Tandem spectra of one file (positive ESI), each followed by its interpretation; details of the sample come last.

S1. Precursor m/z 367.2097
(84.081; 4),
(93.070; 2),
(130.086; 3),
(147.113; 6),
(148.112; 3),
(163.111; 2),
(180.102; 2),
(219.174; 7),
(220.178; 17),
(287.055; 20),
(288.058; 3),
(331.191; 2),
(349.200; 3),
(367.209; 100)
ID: Precursor loses H2O to 349.200. Low-mass fragments fit 148.112 C10H14N+, 147.113 C6H15N2O2+, 93.070 C7H9+, 84.081 C5H10N+. Possible markers: 84.081 (lysine or pipecolate immonium). Formula: undetermined. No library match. Observed at 184 s.

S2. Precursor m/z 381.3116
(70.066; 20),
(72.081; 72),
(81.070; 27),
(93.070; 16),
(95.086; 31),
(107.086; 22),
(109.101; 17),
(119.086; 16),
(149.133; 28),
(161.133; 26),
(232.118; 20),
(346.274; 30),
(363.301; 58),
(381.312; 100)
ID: Precursor loses H2O to 363.301, H2O + NH3 to 346.274. C22H41N2O3+; most likely C22H40N2O3 as [M+H]+. No structure assigned. Observed at 248 s.
Ranked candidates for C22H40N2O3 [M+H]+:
- CCCCCC(O)C=CC1CCC(=O)C1CCCCC(=O)NCCCCN (in silico), p=0.10
- none of these, p=0.90

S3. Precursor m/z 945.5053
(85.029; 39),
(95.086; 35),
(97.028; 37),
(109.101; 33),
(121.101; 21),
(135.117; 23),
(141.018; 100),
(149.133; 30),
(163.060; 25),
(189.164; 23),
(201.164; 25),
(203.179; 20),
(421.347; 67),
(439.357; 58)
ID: C47H77O19+; most likely C47H76O19 as [M+H]+. No structure assigned. Observed at 193 s.
Ranked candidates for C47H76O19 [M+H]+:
- Kudzusaponin SA2, CC1(C)CC2C3=CCC4C5(C)CCC(OC6OC(C(=O)O)C(O)C(O)C6OC6OC(CO)C(O)C(O)C6O)C(C)(CO)C5CCC4(C)C3(C)CCC2(C)C(OC2OCC(O)C(O)C2O)C1O, p=0.15
- none of these, p=0.85

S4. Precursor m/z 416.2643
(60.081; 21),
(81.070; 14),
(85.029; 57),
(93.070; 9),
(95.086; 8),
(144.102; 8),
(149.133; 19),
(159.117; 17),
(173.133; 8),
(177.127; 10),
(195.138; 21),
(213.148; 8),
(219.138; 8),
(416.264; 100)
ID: C21H38NO7+; most likely C21H37NO7 as [M+H]+. No structure assigned. Observed at 185 s.

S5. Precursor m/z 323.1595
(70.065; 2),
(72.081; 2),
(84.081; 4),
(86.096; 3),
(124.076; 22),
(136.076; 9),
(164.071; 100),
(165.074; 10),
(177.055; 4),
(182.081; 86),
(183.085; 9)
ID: Tentative composition C16H23N2O5+. Observed at 142 s.

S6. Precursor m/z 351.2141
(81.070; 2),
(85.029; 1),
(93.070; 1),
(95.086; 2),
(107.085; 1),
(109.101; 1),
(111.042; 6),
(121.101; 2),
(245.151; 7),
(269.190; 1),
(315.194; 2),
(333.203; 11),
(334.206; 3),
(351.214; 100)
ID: Precursor loses H2O to 333.203, 2 H2O to 315.194. C18H32NaO5+; most likely C18H32O5 as [M+Na]+. No structure assigned. Observed at 233 s.

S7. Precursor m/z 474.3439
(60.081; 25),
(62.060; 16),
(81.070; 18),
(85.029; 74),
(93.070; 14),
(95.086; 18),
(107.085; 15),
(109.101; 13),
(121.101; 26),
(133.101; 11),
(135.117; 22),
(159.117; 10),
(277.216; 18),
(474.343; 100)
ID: Tentatively the lipid CAR 18:1;O3 (C25H47NO7, [M+H]+). Observed at 224 s.

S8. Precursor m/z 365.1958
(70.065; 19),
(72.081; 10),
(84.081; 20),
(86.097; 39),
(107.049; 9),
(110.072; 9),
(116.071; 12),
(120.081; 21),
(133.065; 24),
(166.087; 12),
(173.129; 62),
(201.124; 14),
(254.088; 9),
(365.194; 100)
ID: Low-mass fragments fit 120.081 C8H10N+, 116.071 C5H10NO2+, 86.097 C5H12N+, 84.081 C5H10N+, 72.081 C4H10N+, 70.065 C4H8N+. Possible markers: 120.081 (phenylalanine immonium), 86.097 (leucine or isoleucine immonium), 84.081 (lysine or pipecolate immonium). Formula: undetermined. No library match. Observed at 144 s.

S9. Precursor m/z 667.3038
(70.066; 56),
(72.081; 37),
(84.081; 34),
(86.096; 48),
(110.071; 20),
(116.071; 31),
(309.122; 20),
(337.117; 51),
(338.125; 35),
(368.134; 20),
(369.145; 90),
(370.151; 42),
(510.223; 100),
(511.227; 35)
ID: Low-mass fragments fit 116.071 C5H10NO2+, 86.096 C5H12N+, 84.081 C5H10N+, 72.081 C4H10N+, 70.066 C4H8N+. Possible markers: 86.096 (leucine or isoleucine immonium), 84.081 (lysine or pipecolate immonium), 70.066 (proline immonium). Formula: undetermined. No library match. Observed at 153 s.

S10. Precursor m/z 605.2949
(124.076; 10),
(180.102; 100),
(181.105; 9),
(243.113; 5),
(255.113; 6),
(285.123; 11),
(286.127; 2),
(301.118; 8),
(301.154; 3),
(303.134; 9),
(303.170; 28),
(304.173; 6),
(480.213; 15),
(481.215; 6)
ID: C33H41N4O7+; most likely C33H40N4O7 as [M+H]+. No structure assigned. Observed at 226 s.

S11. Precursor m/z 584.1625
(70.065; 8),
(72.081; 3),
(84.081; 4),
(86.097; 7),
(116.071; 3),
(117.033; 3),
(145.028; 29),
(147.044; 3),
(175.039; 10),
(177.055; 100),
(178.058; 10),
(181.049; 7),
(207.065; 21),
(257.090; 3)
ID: Tentative composition C25H30NO15+. Observed at 145 s.
Ranked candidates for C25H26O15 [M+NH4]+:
- COc1cc(C=CC(=O)OC(C(=O)O)C(O)C(O)C(OC(=O)c2cc(OC)c(O)c(OC)c2)C(=O)O)ccc1O (in silico), p=0.09
- COc1cc(C=CC(=O)OC(C(O)C(=O)O)C(O)C(OC(=O)c2cc(OC)c(O)c(OC)c2)C(=O)O)ccc1O (in silico), p=0.04
- none of these, p=0.87

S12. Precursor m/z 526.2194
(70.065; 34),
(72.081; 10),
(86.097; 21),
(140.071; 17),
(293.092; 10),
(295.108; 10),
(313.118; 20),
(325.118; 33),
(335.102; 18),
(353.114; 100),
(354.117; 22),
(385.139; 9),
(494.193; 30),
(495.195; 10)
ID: Precursor loses CH4O to 494.193. Tentative composition C27H32N3O8+. Observed at 150 s.

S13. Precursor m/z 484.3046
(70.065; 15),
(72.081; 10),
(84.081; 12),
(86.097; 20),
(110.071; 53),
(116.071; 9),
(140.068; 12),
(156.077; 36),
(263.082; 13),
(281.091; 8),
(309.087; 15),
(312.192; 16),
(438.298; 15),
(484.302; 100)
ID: Precursor loses CH2O2 to 438.298. Tentative composition C24H42N3O7+. A better scan would help confirm this. Observed at 169 s.

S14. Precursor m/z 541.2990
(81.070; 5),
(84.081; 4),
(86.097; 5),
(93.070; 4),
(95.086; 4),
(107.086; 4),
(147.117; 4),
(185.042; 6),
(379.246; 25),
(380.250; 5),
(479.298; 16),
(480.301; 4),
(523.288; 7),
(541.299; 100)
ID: Precursor loses H2O to 523.288, C6H10O5 to 379.246. Low-mass fragments fit 147.117 C11H15+, 107.086 C8H11+, 95.086 C7H11+, 93.070 C7H9+, 86.097 C5H12N+, 84.081 C5H10N+, 81.070 C6H9+. Possible markers: 86.097 (leucine or isoleucine immonium), 84.081 (lysine or pipecolate immonium). Formula: undetermined. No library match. Observed at 207 s.

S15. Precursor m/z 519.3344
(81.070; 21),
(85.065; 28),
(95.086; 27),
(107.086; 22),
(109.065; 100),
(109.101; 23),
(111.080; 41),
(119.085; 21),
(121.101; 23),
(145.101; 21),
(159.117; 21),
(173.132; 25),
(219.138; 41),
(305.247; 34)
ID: C30H47O7+; most likely C30H46O7 as [M+H]+. No structure assigned. Observed at 246 s.

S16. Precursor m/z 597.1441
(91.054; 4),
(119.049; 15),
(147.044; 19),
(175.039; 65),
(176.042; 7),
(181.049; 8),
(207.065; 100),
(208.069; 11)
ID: Tentative composition C26H29O16+. Observed at 142 s.

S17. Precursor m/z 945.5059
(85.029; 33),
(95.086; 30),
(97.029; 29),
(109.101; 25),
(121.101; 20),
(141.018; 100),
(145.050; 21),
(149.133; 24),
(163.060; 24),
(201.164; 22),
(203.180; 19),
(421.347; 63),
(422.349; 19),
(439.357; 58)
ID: C47H77O19+; most likely C47H76O19 as [M+H]+. No structure assigned. Observed at 207 s.
Ranked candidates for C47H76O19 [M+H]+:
- Kudzusaponin SA2, CC1(C)CC2C3=CCC4C5(C)CCC(OC6OC(C(=O)O)C(O)C(O)C6OC6OC(CO)C(O)C(O)C6O)C(C)(CO)C5CCC4(C)C3(C)CCC2(C)C(OC2OCC(O)C(O)C2O)C1O, p=0.15
- none of these, p=0.85

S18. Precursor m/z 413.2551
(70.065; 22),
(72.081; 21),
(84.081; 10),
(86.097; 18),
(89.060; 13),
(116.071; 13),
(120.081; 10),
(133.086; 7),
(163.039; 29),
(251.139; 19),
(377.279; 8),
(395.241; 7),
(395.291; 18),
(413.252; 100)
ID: Tentative composition C23H33N4O3+. A better scan would help confirm this. Observed at 169 s.

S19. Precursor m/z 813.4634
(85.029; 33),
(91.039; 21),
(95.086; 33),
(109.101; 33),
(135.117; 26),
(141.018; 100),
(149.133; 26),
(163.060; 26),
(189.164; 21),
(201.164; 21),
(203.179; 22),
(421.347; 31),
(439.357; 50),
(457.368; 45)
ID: [M+H]+ of C42H68O15; a weak lead is Kudzusaponin SA1, CC1(C)CC2C3=CCC4C5(C)CCC(OC6OC(C(=O)O)C(O)C(O)C6OC6OC(CO)C(O)C(O)C6O)C(C)(CO)C5CCC4(C)C3(C)CCC2(C)C(O)C1O or something close to it. Observed at 208 s.
Ranked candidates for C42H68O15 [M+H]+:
- Kudzusaponin SA1, CC1(C)CC2C3=CCC4C5(C)CCC(OC6OC(C(=O)O)C(O)C(O)C6OC6OC(CO)C(O)C(O)C6O)C(C)(CO)C5CCC4(C)C3(C)CCC2(C)C(O)C1O, p=0.09
- CC1(CO)CCC2(CO)C(O)CC3(C)C(=CCC4C5(C)CCC(OC6OC(C(=O)O)C(O)C(OC7OC(CO)C(O)C(O)C7O)C6O)C(C)(C)C5CCC43C)C2C1, p=0.05
- none of these, p=0.86

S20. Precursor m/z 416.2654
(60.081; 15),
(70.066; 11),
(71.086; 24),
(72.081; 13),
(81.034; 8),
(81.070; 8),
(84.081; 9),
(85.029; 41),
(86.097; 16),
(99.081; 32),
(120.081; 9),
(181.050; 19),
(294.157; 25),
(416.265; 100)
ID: Tentatively the lipid CAR 14:2;O3 (C21H37NO7, [M+H]+). Observed at 158 s.

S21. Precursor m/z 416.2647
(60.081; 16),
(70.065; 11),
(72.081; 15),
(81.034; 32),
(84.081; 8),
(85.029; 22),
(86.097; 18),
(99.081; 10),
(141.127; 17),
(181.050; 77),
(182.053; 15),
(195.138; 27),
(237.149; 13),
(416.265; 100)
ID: Tentative composition C21H38NO7+. Observed at 168 s.

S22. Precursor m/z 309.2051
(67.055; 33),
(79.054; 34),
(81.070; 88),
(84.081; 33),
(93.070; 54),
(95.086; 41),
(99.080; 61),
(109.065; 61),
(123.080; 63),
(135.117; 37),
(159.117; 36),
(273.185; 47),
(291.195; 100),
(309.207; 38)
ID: Precursor loses H2O to 291.195, 2 H2O to 273.185. Low-mass fragments fit 159.117 C12H15+, 135.117 C10H15+, 95.086 C7H11+, 93.070 C7H9+, 84.081 C5H10N+, 81.070 C6H9+, 79.054 C6H7+, 67.055 C5H7+. Possible markers: 84.081 (lysine or pipecolate immonium). Formula: undetermined. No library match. Observed at 154 s.

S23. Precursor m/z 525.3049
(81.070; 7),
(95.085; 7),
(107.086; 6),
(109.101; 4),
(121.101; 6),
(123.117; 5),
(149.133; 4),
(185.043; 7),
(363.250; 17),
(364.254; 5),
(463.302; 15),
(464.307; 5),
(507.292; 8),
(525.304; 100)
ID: Precursor loses C6H10O5 to 363.250. Low-mass fragments fit 149.133 C11H17+, 123.117 C9H15+, 109.101 C8H13+, 107.086 C8H11+, 95.085 C7H11+, 81.070 C6H9+. Formula: undetermined. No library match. Observed at 247 s.

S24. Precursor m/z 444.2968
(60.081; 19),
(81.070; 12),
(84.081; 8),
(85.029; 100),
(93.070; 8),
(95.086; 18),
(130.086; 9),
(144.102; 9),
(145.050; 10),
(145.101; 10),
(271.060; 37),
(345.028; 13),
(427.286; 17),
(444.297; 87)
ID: C23H42NO7+; most likely C23H41NO7 as [M+H]+. No structure assigned. Observed at 213 s.

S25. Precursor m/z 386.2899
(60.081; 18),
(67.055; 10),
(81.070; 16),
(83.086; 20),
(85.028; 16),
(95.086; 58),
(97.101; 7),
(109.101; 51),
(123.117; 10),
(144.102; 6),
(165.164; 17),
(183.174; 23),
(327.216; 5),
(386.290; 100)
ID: C21H40NO5+; most likely C21H39NO5 as [M+H]+. No structure assigned. Observed at 268 s.

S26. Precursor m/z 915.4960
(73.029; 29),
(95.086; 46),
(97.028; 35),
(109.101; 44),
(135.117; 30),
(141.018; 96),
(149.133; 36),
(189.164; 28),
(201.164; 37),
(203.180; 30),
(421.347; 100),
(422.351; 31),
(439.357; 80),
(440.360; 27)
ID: Low-mass fragments fit 149.133 C11H17+, 135.117 C10H15+, 109.101 C8H13+, 95.086 C7H11+, 73.029 C3H5O2+. Formula: undetermined. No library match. Observed at 195 s.

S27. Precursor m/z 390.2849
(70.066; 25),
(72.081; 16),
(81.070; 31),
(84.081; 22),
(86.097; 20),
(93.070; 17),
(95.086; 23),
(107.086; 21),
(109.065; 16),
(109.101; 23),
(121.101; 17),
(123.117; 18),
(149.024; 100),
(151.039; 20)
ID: Tentative composition C20H40NO6+. A better scan would help confirm this. Observed at 178 s.

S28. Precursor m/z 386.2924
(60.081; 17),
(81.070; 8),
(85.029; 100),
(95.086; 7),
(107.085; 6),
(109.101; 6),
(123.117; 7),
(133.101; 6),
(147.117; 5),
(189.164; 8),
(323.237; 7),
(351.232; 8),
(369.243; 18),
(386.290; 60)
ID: Likely the lipid CAR 14:1;O (C21H39NO5, [M+H]+). Observed at 218 s.

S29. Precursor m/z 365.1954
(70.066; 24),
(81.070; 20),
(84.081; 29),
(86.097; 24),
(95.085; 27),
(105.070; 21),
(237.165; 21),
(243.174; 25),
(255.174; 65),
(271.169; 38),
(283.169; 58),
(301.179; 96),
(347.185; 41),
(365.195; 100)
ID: Precursor loses H2O to 347.185, CH2O2 + H2O to 301.179. Low-mass fragments fit 105.070 C8H9+, 95.085 C7H11+, 86.097 C5H12N+, 84.081 C5H10N+, 81.070 C6H9+, 70.066 C4H8N+. Possible markers: 86.097 (leucine or isoleucine immonium), 84.081 (lysine or pipecolate immonium), 70.066 (proline immonium). Formula: undetermined. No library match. Observed at 165 s.

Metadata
Organism or sample type: Mus musculus
Acquired on: Q Exactive
Study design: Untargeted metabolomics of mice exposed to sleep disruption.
Preparation in this study: C18 reversed-phase UHPLC with Thermo Q Exactive, positive polarity LC-MS/MS.
This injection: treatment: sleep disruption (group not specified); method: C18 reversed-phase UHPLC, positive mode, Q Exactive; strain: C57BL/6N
Project: ONR MouseStudy
Tags: Sleep disruption
MassIVE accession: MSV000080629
